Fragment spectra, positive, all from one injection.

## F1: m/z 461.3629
428.299 3% | 257.960 4%
209.848 4% | 149.023 75% (C8H5O3+)
104.993 3% | 99.117 16% (C7H15+)
91.932 5% | 91.927 3%
90.977 13% | 88.113 6%
85.102 100% (C6H13+) | 83.086 4%
80.949 4% | 73.978 3%
71.086 97% (C5H11+) | 59.061 65%
57.071 69% (C4H9+) | 54.037 3%
Annotation: Tentatively CC(C)CCCCCCCCOC(=O)c1ccccc1C(=O)OCCCCCCCC(C)C or a related isomer (C29H48O4, [M+H]+). RT 1041 s.
Structure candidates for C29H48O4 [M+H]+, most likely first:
- CC(C)CCCCCCCCOC(=O)c1ccccc1C(=O)OCCCCCCCC(C)C 0.08
- 1-O-decyl 2-O-undecyl benzene-1,2-dicarboxylate, CCCCCCCCCCCOC(=O)c1ccccc1C(=O)OCCCCCCCCCC 0.08
- CC(C)CCCCCCCCCCOC(=O)c1ccccc1C(=O)OCCCCCC(C)C 0.05
- 1-O-decyl 2-O-(9-methyldecyl) benzene-1,2-dicarboxylate, CCCCCCCCCCOC(=O)c1ccccc1C(=O)OCCCCCCCCC(C)C 0.04
- 2-O-(8-methylnonyl) 1-O-undecyl benzene-1,2-dicarboxylate, CCCCCCCCCCCOC(=O)c1ccccc1C(=O)OCCCCCCCC(C)C 0.03
- none of these 0.72

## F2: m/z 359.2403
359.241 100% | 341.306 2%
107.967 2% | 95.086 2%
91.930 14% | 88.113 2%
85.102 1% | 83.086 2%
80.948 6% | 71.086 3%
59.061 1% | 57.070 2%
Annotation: The ion is C17H36NaO6+. Another ion of the same compound would help confirm this. RT 1042 s.

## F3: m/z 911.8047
911.805 100% (C57H108NaO6+ precursor) | 629.549 2%
628.539 1% | 627.531 7% (C39H72NaO4+)
607.571 4% | 606.554 3%
605.551 9% | 135.117 3% (C10H15+)
121.102 3% (C9H13+) | 109.102 5% (C8H13+)
97.102 5% (C7H13+) | 95.086 11% (C7H11+)
85.102 7% (C6H13+) | 83.086 6% (C6H11+)
81.071 8% (C6H9+) | 71.086 8% (C5H11+)
69.071 5% (C5H9+) | 67.055 5% (C5H7+)
Annotation: Ion C57H108NaO6+, likely [M+Na]+ of C57H108O6; structure open. Likely class: Glycerolipids. RT 1043 s.

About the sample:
Species: Homo sapiens
Mass spectrometer: Q-Exactive
Preparation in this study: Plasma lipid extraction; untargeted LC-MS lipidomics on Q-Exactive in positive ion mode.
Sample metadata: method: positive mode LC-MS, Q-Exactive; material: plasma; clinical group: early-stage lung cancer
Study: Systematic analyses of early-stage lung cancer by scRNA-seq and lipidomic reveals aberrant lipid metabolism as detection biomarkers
